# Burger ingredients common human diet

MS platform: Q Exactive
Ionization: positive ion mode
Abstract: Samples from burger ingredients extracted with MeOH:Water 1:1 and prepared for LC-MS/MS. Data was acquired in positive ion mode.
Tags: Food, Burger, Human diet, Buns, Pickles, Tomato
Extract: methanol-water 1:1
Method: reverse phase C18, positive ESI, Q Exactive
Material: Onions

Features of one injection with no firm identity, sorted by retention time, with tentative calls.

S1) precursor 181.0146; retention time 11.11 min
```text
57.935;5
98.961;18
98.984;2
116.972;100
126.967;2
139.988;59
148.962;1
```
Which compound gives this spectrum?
Likely inorganic or metal-containing ion.

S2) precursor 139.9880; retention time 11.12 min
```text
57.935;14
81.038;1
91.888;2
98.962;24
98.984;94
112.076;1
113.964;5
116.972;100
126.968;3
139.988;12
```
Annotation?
Likely inorganic or metal-containing ion.

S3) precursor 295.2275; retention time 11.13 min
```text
67.055;49 [C5H7+]
71.086;63 [C5H11+]
81.070;67 [C6H9+]
93.070;49 [C7H9+]
95.086;64 [C7H11+]
99.081;56 [C6H11O+ (C12H20O2 lost)]
107.086;47 [C8H11+ (C10H20O3 lost)]
109.101;42 [C8H13+ (C10H18O3 lost)]
121.102;54 [C9H13+ (C9H18O3 lost)]
133.101;32 [C10H13+ (C8H18O3 lost)]
135.117;50 [C10H15+ (C8H16O3 lost)]
151.112;69 [C10H15O+ (C8H16O2 lost)]
163.112;38 [C11H15O+ (C7H16O2 lost)]
277.217;100 [C18H29O2+ (H2O lost)]
```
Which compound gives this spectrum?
Likely formula C18H30O3 ([M+H]+, ion C18H31O3+). Class: Fatty Acyls.

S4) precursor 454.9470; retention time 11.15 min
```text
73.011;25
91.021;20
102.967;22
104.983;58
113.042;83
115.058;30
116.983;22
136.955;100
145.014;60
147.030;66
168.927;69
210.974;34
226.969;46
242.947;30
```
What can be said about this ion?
Unknown.

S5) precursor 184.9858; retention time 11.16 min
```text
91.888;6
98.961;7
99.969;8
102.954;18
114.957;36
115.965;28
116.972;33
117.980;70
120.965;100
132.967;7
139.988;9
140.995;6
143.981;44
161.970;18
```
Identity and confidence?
Likely inorganic or metal-containing ion.

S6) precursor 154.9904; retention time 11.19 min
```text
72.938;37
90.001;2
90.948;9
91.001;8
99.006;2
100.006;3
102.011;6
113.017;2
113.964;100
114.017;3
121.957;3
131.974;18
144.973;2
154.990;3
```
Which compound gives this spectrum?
Likely inorganic or metal-containing ion.

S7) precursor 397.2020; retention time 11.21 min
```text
54.962;4
59.906;4
91.888;10
107.086;6 [C8H11+]
113.042;16
119.086;100 [C9H11+]
132.963;5
135.081;9 [C9H11O+]
157.103;5
```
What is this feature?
Tentative composition C24H29O5+. A better scan would help confirm this.

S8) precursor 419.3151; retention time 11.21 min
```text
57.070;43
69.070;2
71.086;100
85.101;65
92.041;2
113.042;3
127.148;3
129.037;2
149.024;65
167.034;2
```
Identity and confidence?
Tentative formulas, best first: C26H43O4+ (90% of fragment height). Under C26H43O4+: fragments: 149.024 C8H5O3+, 85.101 C6H13+, 71.086 C5H11+, 57.070 C4H9+. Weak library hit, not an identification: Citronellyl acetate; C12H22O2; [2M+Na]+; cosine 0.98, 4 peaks. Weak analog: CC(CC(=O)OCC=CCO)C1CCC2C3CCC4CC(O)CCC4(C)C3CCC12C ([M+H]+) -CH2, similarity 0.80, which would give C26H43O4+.

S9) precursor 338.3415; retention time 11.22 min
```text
57.070;32 [C4H9+]
69.070;43 [C5H9+]
71.086;29 [C5H11+]
81.070;27 [C6H9+]
83.086;51 [C6H11+]
95.086;41 [C7H11+]
97.101;47 [C7H13+]
109.101;24 [C8H13+]
111.117;25 [C8H15+]
114.091;23 [C6H12NO+]
135.117;24 [C10H15+]
303.306;37 [C22H39+ (H2O + NH3 lost)]
321.315;37 [C22H41O+ (NH3 lost)]
338.343;100 [C22H44NO+ (precursor)]
```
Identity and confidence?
Likely formula C22H43NO ([M+H]+, ion C22H44NO+). Class: Fatty Acyls.

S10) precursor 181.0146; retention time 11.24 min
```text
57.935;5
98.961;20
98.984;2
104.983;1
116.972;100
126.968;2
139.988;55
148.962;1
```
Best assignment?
Likely inorganic or metal-containing ion.

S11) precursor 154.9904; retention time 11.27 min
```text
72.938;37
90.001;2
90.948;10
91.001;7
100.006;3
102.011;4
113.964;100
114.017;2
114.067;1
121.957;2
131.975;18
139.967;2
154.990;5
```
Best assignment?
Likely inorganic or metal-containing ion.

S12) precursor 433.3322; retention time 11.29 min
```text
57.070;68 [C4H9+]
71.086;100 [C5H11+]
74.097;3
85.101;80 [C6H13+]
113.042;6
129.959;3
134.092;3
144.935;4
149.024;78 [C8H5O3+]
160.798;4
167.034;5 [C8H7O4+]
187.078;4
206.006;4
```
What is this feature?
Likely formula C27H44O4 ([M+H]+, ion C27H45O4+). Class: Benzene and substituted derivatives.
Chance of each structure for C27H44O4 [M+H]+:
  0.14 CC(C)CCCCCCCOC(=O)c1ccccc1C(=O)OCCCCCCC(C)C
  0.09 2-O-decyl 1-O-nonyl benzene-1,2-dicarboxylate, CCCCCCCCCCOC(=O)c1ccccc1C(=O)OCCCCCCCCC
  0.77 something else

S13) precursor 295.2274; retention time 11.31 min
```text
67.055;24 [C5H7+]
71.086;66 [C5H11+]
79.055;21 [C6H7+]
81.070;32 [C6H9+]
93.070;44 [C7H9+]
95.086;25 [C7H11+]
99.081;50 [C6H11O+ (C12H20O2 lost)]
107.086;25 [C8H11+ (C10H20O3 lost)]
135.117;29 [C10H15+ (C8H16O3 lost)]
147.117;21 [C11H15+ (C7H16O3 lost)]
151.112;34 [C10H15O+ (C8H16O2 lost)]
161.133;37 [C12H17+ (C6H14O3 lost)]
179.143;24 [C12H19O+ (C6H12O2 lost)]
277.217;100 [C18H29O2+ (H2O lost)]
```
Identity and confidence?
Likely formula C18H30O3 ([M+H]+, ion C18H31O3+). Class: Fatty Acyls.

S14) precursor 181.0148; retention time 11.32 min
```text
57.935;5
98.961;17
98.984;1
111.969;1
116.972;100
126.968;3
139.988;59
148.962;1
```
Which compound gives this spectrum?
Likely inorganic or metal-containing ion.

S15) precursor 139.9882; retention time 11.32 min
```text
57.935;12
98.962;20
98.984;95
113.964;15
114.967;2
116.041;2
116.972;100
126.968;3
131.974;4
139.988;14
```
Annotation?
Likely inorganic or metal-containing ion.

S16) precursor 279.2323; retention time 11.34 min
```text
57.070;14 [C4H9+]
67.055;37 [C5H7+]
71.086;45 [C5H11+]
81.070;60 [C6H9+ (C12H22O2 lost)]
95.086;53 [C7H11+ (C11H20O2 lost)]
99.081;30 [C6H11O+ (C12H20O lost)]
109.101;23 [C8H13+ (C10H18O2 lost)]
121.101;14 [C9H13+ (C9H18O2 lost)]
123.117;13 [C9H15+ (C9H16O2 lost)]
147.117;31 [C11H15+ (C7H16O2 lost)]
149.024;100
165.128;18 [C11H17O+ (C7H14O lost)]
261.222;15 [C18H29O+ (H2O lost)]
279.232;67 [C18H31O2+ (precursor)]
```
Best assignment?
Composition C18H31O2+; not identified further. Class: Fatty Acyls.

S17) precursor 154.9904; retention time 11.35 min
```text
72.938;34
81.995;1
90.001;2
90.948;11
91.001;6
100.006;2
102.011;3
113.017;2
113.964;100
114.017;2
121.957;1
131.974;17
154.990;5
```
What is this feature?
Likely inorganic or metal-containing ion.

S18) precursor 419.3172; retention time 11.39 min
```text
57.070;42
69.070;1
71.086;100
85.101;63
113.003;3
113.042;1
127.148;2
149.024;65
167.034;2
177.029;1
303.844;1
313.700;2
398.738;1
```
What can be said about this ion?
Tentative formulas, best first: C26H43O4+ (83% of fragment height). Under C26H43O4+: assigned ions: 149.024 C8H5O3+, 85.101 C6H13+, 71.086 C5H11+, 57.070 C4H9+. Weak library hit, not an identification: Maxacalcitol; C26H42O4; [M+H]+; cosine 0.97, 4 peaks. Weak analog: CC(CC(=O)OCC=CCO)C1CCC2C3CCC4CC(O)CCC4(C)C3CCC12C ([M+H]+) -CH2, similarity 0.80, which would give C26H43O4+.

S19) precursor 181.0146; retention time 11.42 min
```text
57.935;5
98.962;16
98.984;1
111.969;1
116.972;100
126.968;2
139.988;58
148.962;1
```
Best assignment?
Likely inorganic or metal-containing ion.

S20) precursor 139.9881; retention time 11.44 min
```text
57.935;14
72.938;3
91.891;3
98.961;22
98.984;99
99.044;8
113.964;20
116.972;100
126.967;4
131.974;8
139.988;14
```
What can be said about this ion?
Likely inorganic or metal-containing ion. A better scan would help confirm this.

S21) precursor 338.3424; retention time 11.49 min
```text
57.070;36 [C4H9+]
69.070;51 [C5H9+]
71.086;26 [C5H11+]
81.070;28 [C6H9+]
83.086;58 [C6H11+]
95.086;36 [C7H11+]
97.101;53 [C7H13+]
109.101;24 [C8H13+]
111.117;23 [C8H15+]
149.132;26 [C11H17+ (C11H27NO lost)]
297.241;98
303.305;34 [C22H39+ (H2O + NH3 lost)]
321.316;36 [C22H41O+ (NH3 lost)]
338.342;100 [C22H44NO+ (precursor)]
```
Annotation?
A weak lead: FA 22:1 amide, C22H43NO, [M+H]+.

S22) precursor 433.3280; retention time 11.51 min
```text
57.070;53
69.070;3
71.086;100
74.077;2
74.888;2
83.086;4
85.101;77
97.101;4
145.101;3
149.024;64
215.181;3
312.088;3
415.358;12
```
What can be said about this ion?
Fragments with one fitting formula: 85.101 C6H13+, 71.086 C5H11+, 57.070 C4H9+.

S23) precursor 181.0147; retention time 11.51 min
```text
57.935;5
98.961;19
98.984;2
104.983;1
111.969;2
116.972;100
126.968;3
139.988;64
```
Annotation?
Likely inorganic or metal-containing ion.

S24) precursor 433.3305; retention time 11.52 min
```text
57.070;54 [C4H9+]
59.061;4
63.886;2
66.073;2
71.086;100 [C5H11+]
85.101;87 [C6H13+]
149.024;67 [C8H5O3+]
209.947;3
235.170;3
415.357;4
```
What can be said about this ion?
Likely formula C27H44O4 ([M+H]+, ion C27H45O4+). Class: Benzene and substituted derivatives.
Chance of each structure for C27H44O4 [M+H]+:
  0.14 CC(C)CCCCCCCOC(=O)c1ccccc1C(=O)OCCCCCCC(C)C
  0.09 2-O-decyl 1-O-nonyl benzene-1,2-dicarboxylate, CCCCCCCCCCOC(=O)c1ccccc1C(=O)OCCCCCCCCC
  0.77 something else

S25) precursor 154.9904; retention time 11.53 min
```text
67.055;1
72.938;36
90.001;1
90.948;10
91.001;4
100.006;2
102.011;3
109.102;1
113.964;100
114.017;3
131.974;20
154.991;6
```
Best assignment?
Likely inorganic or metal-containing ion.

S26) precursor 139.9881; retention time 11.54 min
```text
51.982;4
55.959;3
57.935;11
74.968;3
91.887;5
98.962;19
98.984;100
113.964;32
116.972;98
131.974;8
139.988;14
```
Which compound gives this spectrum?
Likely inorganic or metal-containing ion. A better scan would help confirm this.

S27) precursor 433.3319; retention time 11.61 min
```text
57.070;57 [C4H9+]
71.086;100 [C5H11+]
85.101;83 [C6H13+]
89.092;2
91.886;3
91.891;3
115.008;3
127.148;3
149.024;77 [C8H5O3+]
221.270;3
292.285;2
```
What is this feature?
Likely formula C27H44O4 ([M+H]+, ion C27H45O4+). Class: Benzene and substituted derivatives.
Chance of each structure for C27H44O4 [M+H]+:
  0.14 CC(C)CCCCCCCOC(=O)c1ccccc1C(=O)OCCCCCCC(C)C
  0.09 2-O-decyl 1-O-nonyl benzene-1,2-dicarboxylate, CCCCCCCCCCOC(=O)c1ccccc1C(=O)OCCCCCCCCC
  0.77 something else

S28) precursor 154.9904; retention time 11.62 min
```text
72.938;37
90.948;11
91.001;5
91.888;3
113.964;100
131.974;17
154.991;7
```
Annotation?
Likely inorganic or metal-containing ion.

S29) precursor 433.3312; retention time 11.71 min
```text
57.070;56 [C4H9+]
71.086;100 [C5H11+]
85.101;81 [C6H13+]
149.024;65 [C8H5O3+]
159.984;3
```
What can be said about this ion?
Likely formula C27H44O4 ([M+H]+, ion C27H45O4+). Class: Benzene and substituted derivatives.
Chance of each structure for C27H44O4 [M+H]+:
  0.14 CC(C)CCCCCCCOC(=O)c1ccccc1C(=O)OCCCCCCC(C)C
  0.09 2-O-decyl 1-O-nonyl benzene-1,2-dicarboxylate, CCCCCCCCCCOC(=O)c1ccccc1C(=O)OCCCCCCCCC
  0.77 something else
